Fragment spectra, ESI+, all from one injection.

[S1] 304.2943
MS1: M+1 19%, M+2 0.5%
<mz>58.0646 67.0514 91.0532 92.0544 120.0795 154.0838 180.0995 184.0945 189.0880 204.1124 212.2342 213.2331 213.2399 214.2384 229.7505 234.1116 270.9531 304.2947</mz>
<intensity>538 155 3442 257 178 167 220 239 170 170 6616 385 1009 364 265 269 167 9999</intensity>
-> Fragments with one fitting formula: 58.0646 C3H8N+. Tentative formulas, best first: C16H38N3O2+ (56% of fragment height). RT 13.8 min. Energy setting: 15.

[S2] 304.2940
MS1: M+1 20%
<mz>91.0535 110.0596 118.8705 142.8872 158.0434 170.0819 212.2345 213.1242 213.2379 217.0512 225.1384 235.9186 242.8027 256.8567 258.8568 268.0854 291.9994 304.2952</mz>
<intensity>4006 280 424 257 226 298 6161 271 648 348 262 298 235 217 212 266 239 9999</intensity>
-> Tentative formulas, best first: C16H38N3O2+ (39% of fragment height). RT 12.6 min. Energy setting: 15.

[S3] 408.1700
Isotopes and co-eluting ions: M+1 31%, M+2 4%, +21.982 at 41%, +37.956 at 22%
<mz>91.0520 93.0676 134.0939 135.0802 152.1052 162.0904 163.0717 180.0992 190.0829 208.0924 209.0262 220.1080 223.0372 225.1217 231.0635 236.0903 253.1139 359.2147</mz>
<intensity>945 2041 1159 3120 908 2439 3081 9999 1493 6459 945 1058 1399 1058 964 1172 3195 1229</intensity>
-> Unknown. RT 13.9 min. Energy setting: 15.

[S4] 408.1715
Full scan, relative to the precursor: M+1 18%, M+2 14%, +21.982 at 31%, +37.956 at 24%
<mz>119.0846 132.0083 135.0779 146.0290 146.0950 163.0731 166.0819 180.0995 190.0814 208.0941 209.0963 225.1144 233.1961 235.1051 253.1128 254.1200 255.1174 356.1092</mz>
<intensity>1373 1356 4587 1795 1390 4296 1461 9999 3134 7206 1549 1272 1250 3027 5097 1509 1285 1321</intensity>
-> Unknown. RT 12.5 min. Energy setting: 15.

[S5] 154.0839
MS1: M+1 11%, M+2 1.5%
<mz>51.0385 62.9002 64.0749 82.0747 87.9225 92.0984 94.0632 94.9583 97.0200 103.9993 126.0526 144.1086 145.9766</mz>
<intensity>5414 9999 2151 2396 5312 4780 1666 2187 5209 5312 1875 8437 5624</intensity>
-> Neutral losses: C2H4 to 126.0526, C2H4O2 to 94.0632. RT 13.6 min. Energy setting: 15.

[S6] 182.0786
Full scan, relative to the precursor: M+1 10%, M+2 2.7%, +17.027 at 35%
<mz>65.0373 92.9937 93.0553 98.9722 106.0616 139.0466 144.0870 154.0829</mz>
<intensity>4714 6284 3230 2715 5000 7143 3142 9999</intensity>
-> Ion formula probably C7H13NNaO3+. Estimated probability 0.62. RT 12.8 min. Energy setting: 15.
Possible structures for C7H13NO3 [M+Na]+ (probability): C2:0 N-Acyl 5-aminovaleric acid, CC(=O)NCCCCC(=O)O (0.30); other (0.70)
Fragment ions: 92.9937 C3H2NaO2+ (C4H11NO lost); 93.0553 C3H9O3+ (C4H4NNa lost); 106.0616 C5H9NNa+ (C2H4O3 lost); 154.0829 C6H13NNaO2+ (CO lost)

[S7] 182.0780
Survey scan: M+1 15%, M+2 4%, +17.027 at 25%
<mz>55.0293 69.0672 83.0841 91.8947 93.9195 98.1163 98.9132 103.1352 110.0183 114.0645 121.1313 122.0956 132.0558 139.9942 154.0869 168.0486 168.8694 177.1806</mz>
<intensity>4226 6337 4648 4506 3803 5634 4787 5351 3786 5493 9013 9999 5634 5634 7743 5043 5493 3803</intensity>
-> Fragments with one fitting formula: 83.0841 C6H11+. RT 14.3 min. Energy setting: 15.

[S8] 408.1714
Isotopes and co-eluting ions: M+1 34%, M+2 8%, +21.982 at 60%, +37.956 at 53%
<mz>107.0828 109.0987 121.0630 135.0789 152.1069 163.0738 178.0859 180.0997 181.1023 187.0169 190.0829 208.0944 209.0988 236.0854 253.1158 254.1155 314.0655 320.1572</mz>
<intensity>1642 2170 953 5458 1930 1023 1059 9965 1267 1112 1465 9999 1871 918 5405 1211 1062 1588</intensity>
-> No annotation. RT 12.9 min. Energy setting: 15.

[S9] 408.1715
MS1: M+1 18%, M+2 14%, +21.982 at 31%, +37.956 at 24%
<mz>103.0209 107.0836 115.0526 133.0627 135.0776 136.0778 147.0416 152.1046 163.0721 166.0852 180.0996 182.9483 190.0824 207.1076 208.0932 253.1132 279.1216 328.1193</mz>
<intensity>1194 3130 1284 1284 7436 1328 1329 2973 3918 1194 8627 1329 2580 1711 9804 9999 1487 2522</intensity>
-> Unknown. RT 12.5 min. Energy setting: 15.

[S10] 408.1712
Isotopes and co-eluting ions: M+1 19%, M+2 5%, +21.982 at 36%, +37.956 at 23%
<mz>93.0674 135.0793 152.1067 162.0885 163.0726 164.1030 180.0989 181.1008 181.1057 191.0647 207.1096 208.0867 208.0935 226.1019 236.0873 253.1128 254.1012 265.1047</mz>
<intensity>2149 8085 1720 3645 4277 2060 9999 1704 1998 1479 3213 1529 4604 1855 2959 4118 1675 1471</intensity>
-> Unassigned. RT 13.5 min. Energy setting: 15.

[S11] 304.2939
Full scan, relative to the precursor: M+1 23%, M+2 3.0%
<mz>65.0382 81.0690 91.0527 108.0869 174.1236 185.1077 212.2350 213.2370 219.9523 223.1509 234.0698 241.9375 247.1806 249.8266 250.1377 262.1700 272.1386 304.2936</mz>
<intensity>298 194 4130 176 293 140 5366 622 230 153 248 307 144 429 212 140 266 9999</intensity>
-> Tentative formulas, best first: C16H38N3O2+ (44% of fragment height). RT 12.8 min. Energy setting: 15.

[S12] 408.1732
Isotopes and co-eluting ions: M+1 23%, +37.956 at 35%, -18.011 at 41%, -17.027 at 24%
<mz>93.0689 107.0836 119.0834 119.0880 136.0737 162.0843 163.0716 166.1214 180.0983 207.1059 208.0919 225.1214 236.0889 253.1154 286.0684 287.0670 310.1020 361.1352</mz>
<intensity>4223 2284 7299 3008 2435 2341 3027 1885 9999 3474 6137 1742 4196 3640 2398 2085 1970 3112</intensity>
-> Unknown. RT 14.2 min. Energy setting: 15.

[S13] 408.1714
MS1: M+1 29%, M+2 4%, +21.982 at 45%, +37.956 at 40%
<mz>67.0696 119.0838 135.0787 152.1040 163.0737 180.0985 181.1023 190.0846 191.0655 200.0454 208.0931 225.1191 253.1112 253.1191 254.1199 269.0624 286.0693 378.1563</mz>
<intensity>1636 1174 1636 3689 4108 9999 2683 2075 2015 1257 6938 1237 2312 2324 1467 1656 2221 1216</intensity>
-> Unassigned. RT 13.2 min. Energy setting: 15.

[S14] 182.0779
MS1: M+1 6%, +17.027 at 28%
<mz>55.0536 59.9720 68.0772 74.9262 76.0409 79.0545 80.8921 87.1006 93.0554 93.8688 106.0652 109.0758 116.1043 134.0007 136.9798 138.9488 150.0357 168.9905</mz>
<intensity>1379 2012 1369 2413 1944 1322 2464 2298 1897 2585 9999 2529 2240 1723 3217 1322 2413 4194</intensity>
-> Fragments with one fitting formula: 76.0409 C2H6NO2+, 55.0536 C4H7+. RT 14.0 min. Energy setting: 15.

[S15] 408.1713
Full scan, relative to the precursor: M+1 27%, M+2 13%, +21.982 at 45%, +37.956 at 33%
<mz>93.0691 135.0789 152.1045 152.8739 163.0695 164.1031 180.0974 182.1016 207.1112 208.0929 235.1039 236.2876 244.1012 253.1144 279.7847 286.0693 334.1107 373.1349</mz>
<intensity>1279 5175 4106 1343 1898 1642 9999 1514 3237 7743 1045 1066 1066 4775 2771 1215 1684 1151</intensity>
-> Neutral losses: H2O + NH3 to 373.1349. RT 13.0 min. Energy setting: 15.

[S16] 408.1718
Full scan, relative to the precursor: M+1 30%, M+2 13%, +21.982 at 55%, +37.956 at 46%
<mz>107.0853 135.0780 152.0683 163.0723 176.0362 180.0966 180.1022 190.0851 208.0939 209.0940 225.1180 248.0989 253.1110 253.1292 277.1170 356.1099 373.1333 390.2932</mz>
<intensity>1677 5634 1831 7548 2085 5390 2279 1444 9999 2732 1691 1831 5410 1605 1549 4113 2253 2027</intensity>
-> Neutral losses: H2O + NH3 to 373.1333. RT 14.1 min. Energy setting: 15.

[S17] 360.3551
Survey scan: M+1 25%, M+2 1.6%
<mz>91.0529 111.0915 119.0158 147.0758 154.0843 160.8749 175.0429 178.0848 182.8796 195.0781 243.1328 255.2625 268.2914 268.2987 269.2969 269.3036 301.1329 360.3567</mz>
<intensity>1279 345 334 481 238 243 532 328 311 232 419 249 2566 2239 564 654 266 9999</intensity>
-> No annotation. RT 13.5 min. Energy setting: 15.

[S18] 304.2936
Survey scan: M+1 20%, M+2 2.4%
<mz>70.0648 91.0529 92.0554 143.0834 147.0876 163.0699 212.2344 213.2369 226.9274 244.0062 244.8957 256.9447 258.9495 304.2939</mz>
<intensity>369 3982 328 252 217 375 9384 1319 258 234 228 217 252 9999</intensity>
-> Tentative formulas, best first: C16H38N3O2+ (43% of fragment height). RT 14.0 min. Energy setting: 15.

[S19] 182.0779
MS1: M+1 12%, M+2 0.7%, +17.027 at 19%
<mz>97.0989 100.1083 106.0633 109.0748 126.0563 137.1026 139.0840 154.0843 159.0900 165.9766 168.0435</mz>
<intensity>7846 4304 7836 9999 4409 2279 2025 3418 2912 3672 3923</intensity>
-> Neutral losses: CO to 154.0843. RT 13.5 min. Energy setting: 15.

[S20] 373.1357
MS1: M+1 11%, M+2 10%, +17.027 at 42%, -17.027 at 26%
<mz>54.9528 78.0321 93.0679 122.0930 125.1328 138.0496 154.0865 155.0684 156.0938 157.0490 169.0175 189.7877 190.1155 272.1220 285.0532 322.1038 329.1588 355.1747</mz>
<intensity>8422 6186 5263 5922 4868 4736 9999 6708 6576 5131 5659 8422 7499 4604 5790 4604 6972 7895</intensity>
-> Fragments with one fitting formula: 125.1328 C9H17+. RT 12.5 min. Energy setting: 15.

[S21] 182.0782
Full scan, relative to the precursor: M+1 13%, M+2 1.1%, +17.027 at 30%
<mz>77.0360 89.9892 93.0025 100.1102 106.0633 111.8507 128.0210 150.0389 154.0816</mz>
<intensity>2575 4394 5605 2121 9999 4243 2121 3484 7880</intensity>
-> Neutral losses: CO to 154.0816. RT 13.0 min. Energy setting: 15.

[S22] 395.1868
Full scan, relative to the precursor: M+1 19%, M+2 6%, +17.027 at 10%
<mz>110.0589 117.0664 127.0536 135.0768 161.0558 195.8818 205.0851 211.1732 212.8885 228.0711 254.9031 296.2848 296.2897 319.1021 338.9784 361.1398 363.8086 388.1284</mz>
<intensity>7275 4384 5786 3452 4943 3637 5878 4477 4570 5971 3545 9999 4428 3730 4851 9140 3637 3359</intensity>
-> No confident match or formula. RT 13.3 min. Energy setting: 15.

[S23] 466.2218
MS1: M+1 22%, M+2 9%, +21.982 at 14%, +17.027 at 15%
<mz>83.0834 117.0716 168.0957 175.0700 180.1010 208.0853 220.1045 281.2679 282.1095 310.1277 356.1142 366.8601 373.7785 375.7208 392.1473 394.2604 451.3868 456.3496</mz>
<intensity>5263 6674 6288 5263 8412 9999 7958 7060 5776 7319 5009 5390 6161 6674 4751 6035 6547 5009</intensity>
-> Fragments with one fitting formula: 83.0834 C6H11+. RT 13.1 min. Energy setting: 15.

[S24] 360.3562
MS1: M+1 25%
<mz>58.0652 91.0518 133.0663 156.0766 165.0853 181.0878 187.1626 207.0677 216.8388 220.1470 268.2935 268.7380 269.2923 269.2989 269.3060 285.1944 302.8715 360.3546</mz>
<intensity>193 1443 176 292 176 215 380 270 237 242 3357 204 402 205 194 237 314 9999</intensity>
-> Neutral losses: C3H9NO2 to 269.2923. Fragments with one fitting formula: 58.0652 C3H8N+. RT 14.2 min. Energy setting: 15.

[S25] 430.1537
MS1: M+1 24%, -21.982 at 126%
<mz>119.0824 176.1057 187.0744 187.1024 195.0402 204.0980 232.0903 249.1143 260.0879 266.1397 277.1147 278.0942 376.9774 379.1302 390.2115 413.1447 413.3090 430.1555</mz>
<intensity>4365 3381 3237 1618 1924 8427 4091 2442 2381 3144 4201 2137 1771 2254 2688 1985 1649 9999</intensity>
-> No confident match or formula. RT 12.7 min. Energy setting: 15.

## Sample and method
Acquired on: Waters SYNAPT G2-S
